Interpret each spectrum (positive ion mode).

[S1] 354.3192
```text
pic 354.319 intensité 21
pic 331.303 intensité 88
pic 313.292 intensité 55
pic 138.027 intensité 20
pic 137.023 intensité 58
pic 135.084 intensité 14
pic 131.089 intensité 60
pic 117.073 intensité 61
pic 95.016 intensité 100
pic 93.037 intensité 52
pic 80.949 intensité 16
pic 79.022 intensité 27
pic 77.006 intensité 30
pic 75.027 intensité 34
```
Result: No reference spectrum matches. Formula: undetermined. Retention time: 10.0 min.

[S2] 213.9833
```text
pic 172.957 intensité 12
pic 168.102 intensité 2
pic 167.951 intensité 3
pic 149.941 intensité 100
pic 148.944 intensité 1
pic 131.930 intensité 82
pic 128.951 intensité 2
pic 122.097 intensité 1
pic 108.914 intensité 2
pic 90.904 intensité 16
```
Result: Likely inorganic or metal-containing ion. (p = 0.80). Retention time: 10.4 min.

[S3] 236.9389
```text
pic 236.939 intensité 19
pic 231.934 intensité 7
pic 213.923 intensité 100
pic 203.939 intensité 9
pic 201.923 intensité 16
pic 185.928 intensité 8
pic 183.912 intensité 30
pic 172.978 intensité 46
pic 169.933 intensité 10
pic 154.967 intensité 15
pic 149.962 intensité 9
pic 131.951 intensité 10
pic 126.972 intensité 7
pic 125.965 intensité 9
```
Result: Likely inorganic or metal-containing ion. (p = 0.80). Retention time: 10.5 min.

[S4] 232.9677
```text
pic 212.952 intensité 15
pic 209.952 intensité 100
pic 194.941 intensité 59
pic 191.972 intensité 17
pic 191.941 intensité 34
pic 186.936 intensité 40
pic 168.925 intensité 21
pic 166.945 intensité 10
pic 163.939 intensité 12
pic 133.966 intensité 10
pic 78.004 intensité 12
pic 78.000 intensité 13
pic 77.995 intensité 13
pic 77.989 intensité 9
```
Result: Likely inorganic or metal-containing ion. (p = 0.65). Retention time: 11.6 min.

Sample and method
Acquired on: Q Exactive
This injection: run type: standard; dose: 100 uM iron; material: siderophore standard mixture
Data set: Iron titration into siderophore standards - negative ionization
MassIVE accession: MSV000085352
